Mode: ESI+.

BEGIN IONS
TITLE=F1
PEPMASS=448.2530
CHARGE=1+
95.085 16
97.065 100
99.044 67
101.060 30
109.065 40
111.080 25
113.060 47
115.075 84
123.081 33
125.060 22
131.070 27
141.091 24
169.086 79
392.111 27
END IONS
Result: Best ion formula, uncertain: C21H38NO9+. Confidence 0.59. It comes off at 249 s.
Annotated peaks: 95.085 C7H11+; 97.065 C6H9O+; 99.044 C5H7O2+; 101.060 C5H9O2+; 109.065 C7H9O+; 111.080 C7H11O+; 113.060 C6H9O2+; 115.075 C6H11O2+; 123.081 C8H11O+; 125.060 C7H9O2+; 131.070 C6H11O3+; 141.091 C8H13O2+; 169.086 C9H13O3+

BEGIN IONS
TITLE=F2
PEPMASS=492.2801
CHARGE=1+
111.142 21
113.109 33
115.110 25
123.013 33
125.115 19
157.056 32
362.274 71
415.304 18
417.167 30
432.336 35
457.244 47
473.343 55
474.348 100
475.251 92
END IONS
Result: Best ion formula, uncertain: C23H42NO10+. A better scan would help confirm this. Some main peaks are unassigned, so the spectrum may be mixed. It comes off at 251 s.

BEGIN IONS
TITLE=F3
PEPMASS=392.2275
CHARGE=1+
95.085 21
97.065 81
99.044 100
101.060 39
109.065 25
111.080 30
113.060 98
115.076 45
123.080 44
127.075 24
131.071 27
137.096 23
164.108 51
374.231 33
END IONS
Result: Best ion formula, uncertain: C18H34NO8+. Confidence 0.64. It comes off at 251 s.
Annotated peaks: 95.085 C7H11+; 97.065 C6H9O+; 99.044 C5H7O2+; 101.060 C5H9O2+; 109.065 C7H9O+; 111.080 C7H11O+; 113.060 C6H9O2+; 115.076 C6H11O2+; 123.080 C8H11O+; 127.075 C7H11O2+; 131.071 C6H11O3+; 137.096 C9H13O+; 164.108 C10H14NO+

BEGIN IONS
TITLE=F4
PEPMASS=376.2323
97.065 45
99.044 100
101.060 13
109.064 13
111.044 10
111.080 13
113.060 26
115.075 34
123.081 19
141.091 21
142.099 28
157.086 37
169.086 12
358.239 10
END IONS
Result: Best ion formula, uncertain: C18H34NO7+. A better scan would help confirm this. Confidence 0.70. It comes off at 253 s.
Annotated peaks: 97.065 C6H9O+; 99.044 C5H7O2+; 101.060 C5H9O2+; 109.064 C7H9O+; 111.044 C6H7O2+; 111.080 C7H11O+; 113.060 C6H9O2+; 115.075 C6H11O2+; 123.081 C8H11O+; 141.091 C8H13O2+; 157.086 C8H13O3+; 169.086 C9H13O3+

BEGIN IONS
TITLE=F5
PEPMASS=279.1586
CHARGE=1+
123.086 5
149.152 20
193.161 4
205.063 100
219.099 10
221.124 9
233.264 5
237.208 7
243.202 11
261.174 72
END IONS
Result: Composition C16H23O4+; not identified further. A better scan would help confirm this. Some main peaks are unassigned, so the spectrum may be mixed. It comes off at 256 s.

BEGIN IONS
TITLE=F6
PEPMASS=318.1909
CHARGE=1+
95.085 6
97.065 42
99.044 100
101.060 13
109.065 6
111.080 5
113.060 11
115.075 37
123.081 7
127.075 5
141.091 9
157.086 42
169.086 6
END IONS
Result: Ion C15H28NO6+, likely [M+NH4]+ of C15H24O6; structure open. Confidence 0.87. It comes off at 258 s.
Ranked candidates for C15H24O6 [M+NH4]+: CC=COC1C(C2COC(C)(C)O2)OC2OC(C)(C)OC21 (0.11); something else (0.89)
Annotated peaks: 95.085 C7H11+; 97.065 C6H9O+; 99.044 C5H7O2+; 101.060 C5H9O2+; 109.065 C7H9O+; 111.080 C7H11O+; 113.060 C6H9O2+; 115.075 C6H11O2+; 123.081 C8H11O+ (C7H17NO5 lost); 127.075 C7H11O2+ (C8H17NO4 lost); 141.091 C8H13O2+ (C7H15NO4 lost); 157.086 C8H13O3+ (C7H15NO3 lost); 169.086 C9H13O3+ (C6H15NO3 lost)

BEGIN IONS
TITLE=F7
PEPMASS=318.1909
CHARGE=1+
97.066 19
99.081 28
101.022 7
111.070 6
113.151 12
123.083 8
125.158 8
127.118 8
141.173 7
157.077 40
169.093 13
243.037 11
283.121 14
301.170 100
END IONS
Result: Composition C15H28NO6+; not identified further. A better scan would help confirm this. Some main peaks are unassigned, so the spectrum may be mixed. It comes off at 259 s.

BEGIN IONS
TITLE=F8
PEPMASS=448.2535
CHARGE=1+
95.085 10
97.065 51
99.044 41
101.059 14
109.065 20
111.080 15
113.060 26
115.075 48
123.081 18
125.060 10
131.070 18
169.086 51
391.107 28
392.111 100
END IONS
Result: Small ions: 131.070 C6H11O3+, 125.060 C7H9O2+, 123.081 C8H11O+, 115.075 C6H11O2+, 113.060 C6H9O2+, 109.065 C7H9O+, 101.059 C5H9O2+, 99.044 C5H7O2+, 97.065 C6H9O+, 95.085 C7H11+. No formula scored well. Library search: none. It comes off at 259 s.

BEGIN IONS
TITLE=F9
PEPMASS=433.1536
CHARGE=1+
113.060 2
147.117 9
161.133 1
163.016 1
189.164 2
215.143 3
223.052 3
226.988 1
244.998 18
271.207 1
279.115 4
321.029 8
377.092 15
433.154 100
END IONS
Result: Neutral losses: C4H8 to 377.092. Small ions: 161.133 C12H17+, 147.117 C11H15+, 113.060 C6H9O2+. No formula scored well. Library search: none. It comes off at 260 s.

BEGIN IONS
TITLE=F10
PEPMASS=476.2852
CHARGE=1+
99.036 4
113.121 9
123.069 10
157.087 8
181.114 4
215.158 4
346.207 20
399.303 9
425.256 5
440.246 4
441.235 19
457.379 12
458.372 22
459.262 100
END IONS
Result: Best ion formula, uncertain: C24H38N5O5+. Confidence 0.52. It comes off at 261 s.
Annotated peaks: 459.262 C24H35N4O5+ (NH3 lost)

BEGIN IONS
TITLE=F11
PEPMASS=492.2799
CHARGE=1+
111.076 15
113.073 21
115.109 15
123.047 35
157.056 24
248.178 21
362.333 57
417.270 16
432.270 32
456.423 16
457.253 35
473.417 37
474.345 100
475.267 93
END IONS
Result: Composition C23H42NO10+; not identified further. A better scan would help confirm this. Some main peaks are unassigned, so the spectrum may be mixed. It comes off at 262 s.

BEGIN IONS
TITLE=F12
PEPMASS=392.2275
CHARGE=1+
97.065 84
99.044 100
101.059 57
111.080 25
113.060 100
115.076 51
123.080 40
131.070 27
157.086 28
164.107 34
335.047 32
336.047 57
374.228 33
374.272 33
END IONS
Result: Best ion formula, uncertain: C18H34NO8+. A better scan would help confirm this. Confidence 0.71. It comes off at 263 s.
Annotated peaks: 97.065 C6H9O+; 99.044 C5H7O2+; 101.059 C5H9O2+; 111.080 C7H11O+; 113.060 C6H9O2+; 115.076 C6H11O2+; 123.080 C8H11O+; 131.070 C6H11O3+; 157.086 C8H13O3+; 164.107 C10H14NO+

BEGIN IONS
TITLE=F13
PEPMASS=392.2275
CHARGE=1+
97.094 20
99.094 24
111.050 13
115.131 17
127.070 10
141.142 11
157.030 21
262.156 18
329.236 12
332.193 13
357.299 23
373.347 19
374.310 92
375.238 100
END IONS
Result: Best ion formula, uncertain: C18H34NO8+. A better scan would help confirm this. Some main peaks are unassigned, so the spectrum may be mixed. It comes off at 263 s.

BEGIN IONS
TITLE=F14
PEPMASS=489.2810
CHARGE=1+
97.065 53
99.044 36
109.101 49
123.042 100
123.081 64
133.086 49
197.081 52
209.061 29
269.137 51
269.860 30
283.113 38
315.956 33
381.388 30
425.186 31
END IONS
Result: Best ion formula, uncertain: C26H42NaO7+. Confidence 0.66. It comes off at 264 s.
Annotated peaks: 97.065 C6H9O+; 99.044 C5H7O2+; 109.101 C8H13+; 123.042 C5H8NaO2+; 123.081 C8H11O+; 197.081 C10H13O4+; 269.137 C12H22NaO5+

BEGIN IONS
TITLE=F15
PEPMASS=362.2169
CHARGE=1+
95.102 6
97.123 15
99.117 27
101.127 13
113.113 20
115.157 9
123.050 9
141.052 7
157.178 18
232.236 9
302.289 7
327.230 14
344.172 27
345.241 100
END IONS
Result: Composition C17H32NO7+; not identified further. A better scan would help confirm this. Some main peaks are unassigned, so the spectrum may be mixed. It comes off at 267 s.

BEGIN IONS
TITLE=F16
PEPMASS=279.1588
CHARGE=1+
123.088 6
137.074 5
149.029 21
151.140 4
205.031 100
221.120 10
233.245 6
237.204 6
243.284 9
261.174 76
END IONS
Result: Composition C16H23O4+; not identified further. A better scan would help confirm this. Some main peaks are unassigned, so the spectrum may be mixed. It comes off at 267 s.

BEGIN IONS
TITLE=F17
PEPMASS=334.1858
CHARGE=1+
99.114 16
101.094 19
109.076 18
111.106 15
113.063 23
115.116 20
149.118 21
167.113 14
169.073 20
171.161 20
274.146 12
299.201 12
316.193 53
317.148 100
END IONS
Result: Small ions: 149.118 C7H17O3+, 109.076 C6H9N2+. No formula scored well. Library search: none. It comes off at 268 s.

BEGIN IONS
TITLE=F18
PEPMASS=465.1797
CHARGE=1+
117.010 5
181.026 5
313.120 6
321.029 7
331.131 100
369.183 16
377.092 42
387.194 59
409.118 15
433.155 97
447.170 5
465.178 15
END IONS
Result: Neutral losses: CH4O to 433.155, C4H8 to 409.118. Formula candidates: C20H35O8P2+ (score 0.43, explains 100%). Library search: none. It comes off at 270 s.

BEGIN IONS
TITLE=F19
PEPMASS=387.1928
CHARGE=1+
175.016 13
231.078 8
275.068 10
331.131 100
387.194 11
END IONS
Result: Neutral losses: C4H8 to 331.131. Formula candidates: C19H32O6P+ (score 0.22, explains 100%). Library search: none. It comes off at 271 s.

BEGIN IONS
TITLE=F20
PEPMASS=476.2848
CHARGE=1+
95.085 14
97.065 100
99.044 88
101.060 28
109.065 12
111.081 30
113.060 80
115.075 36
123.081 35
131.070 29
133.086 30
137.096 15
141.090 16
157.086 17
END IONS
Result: Best ion formula, uncertain: C23H42NO9+. Confidence 0.75. It comes off at 272 s.
Annotated peaks: 95.085 C7H11+; 97.065 C6H9O+; 99.044 C5H7O2+; 101.060 C5H9O2+; 109.065 C7H9O+; 111.081 C7H11O+; 113.060 C6H9O2+; 115.075 C6H11O2+; 123.081 C8H11O+; 131.070 C6H11O3+; 133.086 C6H13O3+; 137.096 C9H13O+; 141.090 C8H13O2+; 157.086 C8H13O3+

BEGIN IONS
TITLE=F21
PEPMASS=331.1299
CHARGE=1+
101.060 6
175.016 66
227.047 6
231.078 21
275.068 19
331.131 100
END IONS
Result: Best ion formula, uncertain: C15H24O6P+. Confidence 0.50. It comes off at 281 s.
Ranked candidates for C15H23O6P [M+H]+: CCCCOP(=O)(OCC1(CO)COC1)Oc1ccccc1 (in silico) (0.15); something else (0.85)
Annotated peaks: 101.060 C5H9O2+; 175.016 C6H8O4P+ (C9H16O2 lost); 227.047 C10H12O4P+ (C5H12O2 lost); 231.078 C10H16O4P+ (C5H8O2 lost); 275.068 C11H16O6P+ (C4H8 lost); 331.131 C15H24O6P+ precursor

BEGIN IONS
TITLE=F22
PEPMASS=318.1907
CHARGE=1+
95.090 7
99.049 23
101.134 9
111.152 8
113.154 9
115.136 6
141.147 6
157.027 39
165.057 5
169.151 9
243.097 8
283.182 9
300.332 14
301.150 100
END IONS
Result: Composition C15H28NO6+; not identified further. A better scan would help confirm this. It comes off at 282 s.

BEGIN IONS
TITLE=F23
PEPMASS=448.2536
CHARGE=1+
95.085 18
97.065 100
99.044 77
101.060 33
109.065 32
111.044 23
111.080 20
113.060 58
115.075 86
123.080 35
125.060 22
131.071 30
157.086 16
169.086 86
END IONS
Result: Best ion formula, uncertain: C21H38NO9+. Confidence 0.59. It comes off at 284 s.
Annotated peaks: 95.085 C7H11+; 97.065 C6H9O+; 99.044 C5H7O2+; 101.060 C5H9O2+; 109.065 C7H9O+; 111.044 C6H7O2+; 111.080 C7H11O+; 113.060 C6H9O2+; 115.075 C6H11O2+; 123.080 C8H11O+; 125.060 C7H9O2+; 131.071 C6H11O3+; 157.086 C8H13O3+; 169.086 C9H13O3+

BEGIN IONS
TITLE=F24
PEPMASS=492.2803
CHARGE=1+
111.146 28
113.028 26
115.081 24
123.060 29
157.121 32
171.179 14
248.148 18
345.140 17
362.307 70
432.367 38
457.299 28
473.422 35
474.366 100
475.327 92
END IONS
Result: Best ion formula, uncertain: C23H42NO10+. A better scan would help confirm this. Some main peaks are unassigned, so the spectrum may be mixed. It comes off at 285 s.

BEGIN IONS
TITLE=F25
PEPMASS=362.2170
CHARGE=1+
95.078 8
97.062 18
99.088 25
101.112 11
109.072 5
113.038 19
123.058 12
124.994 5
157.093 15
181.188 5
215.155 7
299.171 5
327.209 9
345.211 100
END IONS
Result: Best ion formula, uncertain: C17H32NO7+. A better scan would help confirm this. Some main peaks are unassigned, so the spectrum may be mixed. It comes off at 288 s.

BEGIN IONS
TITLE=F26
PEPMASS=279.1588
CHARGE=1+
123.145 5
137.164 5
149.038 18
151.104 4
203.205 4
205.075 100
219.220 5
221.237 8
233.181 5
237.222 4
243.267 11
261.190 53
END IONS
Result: Composition C16H23O4+; not identified further. A better scan would help confirm this. Some main peaks are unassigned, so the spectrum may be mixed. It comes off at 288 s.

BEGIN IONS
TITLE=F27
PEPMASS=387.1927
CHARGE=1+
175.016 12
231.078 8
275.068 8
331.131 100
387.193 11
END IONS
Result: Neutral losses: C4H8 to 331.131. Formula candidates: C19H32O6P+ (score 0.38, explains 100%). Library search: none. It comes off at 290 s.

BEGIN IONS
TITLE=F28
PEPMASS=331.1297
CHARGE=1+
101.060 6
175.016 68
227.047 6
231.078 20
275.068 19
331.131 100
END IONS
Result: Best ion formula, uncertain: C15H24O6P+. Confidence 0.50. It comes off at 291 s.
Ranked candidates for C15H23O6P [M+H]+: CCCCOP(=O)(OCC1(CO)COC1)Oc1ccccc1 (in silico) (0.15); something else (0.85)
Annotated peaks: 101.060 C5H9O2+; 175.016 C6H8O4P+ (C9H16O2 lost); 227.047 C10H12O4P+ (C5H12O2 lost); 231.078 C10H16O4P+ (C5H8O2 lost); 275.068 C11H16O6P+ (C4H8 lost); 331.131 C15H24O6P+ precursor

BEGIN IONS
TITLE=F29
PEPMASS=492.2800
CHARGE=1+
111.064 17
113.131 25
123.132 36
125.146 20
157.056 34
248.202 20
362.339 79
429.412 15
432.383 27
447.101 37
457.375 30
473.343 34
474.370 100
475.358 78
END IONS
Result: Composition C23H42NO10+; not identified further. A better scan would help confirm this. Some main peaks are unassigned, so the spectrum may be mixed. It comes off at 295 s.

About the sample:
Sample origin: Homo sapiens
Mass spectrometer: LTQ Orbitrap Velos
Time: 8 h
Treatment: Ebola virus infection
Extract: chloroform/methanol lipid phase (MPLEx)
Method: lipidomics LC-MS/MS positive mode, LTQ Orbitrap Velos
Material: hepatocarcinoma cell line cells
Title: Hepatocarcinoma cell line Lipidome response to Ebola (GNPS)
Tags: omics, lipidomics, Ebola
